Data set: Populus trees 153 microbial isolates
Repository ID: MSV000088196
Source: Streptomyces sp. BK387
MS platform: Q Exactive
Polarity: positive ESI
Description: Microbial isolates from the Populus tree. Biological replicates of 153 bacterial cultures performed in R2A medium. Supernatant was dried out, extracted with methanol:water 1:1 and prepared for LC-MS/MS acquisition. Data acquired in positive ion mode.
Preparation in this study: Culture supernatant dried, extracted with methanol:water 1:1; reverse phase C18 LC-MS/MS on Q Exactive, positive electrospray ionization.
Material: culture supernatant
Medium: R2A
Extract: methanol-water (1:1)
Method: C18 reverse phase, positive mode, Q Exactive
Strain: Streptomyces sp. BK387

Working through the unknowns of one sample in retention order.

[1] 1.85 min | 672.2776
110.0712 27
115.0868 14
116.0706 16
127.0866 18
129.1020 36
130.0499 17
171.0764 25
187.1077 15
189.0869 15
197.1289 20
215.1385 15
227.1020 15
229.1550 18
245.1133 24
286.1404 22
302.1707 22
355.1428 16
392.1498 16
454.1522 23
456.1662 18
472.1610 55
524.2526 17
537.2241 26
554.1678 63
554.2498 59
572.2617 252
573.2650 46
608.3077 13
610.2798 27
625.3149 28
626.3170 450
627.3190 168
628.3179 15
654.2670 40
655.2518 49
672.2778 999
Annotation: Losses from the precursor: NH3 to 655.2518. Fragments with one fitting formula: 171.0764 C7H11N2O3+, 110.0712 C5H8N3+.

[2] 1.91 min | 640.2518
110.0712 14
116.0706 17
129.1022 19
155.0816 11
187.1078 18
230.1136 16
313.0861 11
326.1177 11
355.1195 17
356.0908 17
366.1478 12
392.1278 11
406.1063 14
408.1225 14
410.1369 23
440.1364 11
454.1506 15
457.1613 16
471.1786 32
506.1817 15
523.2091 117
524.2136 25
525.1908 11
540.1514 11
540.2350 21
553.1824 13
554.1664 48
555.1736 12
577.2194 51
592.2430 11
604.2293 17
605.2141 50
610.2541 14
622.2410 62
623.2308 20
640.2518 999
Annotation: Losses from the precursor: H2O to 622.2410, H2O + NH3 to 605.2141, 2 H2O to 604.2293. Fragments with one fitting formula: 155.0816 C7H11N2O2+, 129.1022 C6H13N2O+, 116.0706 C5H10NO2+, 110.0712 C5H8N3+. Tentative formulas, best first: C33H34N7O7+ (96% of fragment height); C32H38N3O11+ (96% of fragment height).

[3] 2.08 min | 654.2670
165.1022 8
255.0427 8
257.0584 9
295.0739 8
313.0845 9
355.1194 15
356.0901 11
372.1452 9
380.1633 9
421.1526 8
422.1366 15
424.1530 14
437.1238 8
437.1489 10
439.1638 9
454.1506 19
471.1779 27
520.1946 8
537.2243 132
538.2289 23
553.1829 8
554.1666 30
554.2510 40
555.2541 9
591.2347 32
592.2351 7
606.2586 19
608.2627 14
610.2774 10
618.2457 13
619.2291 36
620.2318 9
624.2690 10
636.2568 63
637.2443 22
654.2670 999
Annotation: Losses from the precursor: H2O to 636.2568, H2O + NH3 to 619.2291, 2 H2O to 618.2457, CH2O2 to 608.2627. Fragments with one fitting formula: 165.1022 C9H13N2O+. Tentative formulas, best first: C33H40N3O11+ (95% of fragment height); C34H44N3O6S2+ (95% of fragment height); C34H36N7O7+ (95% of fragment height).
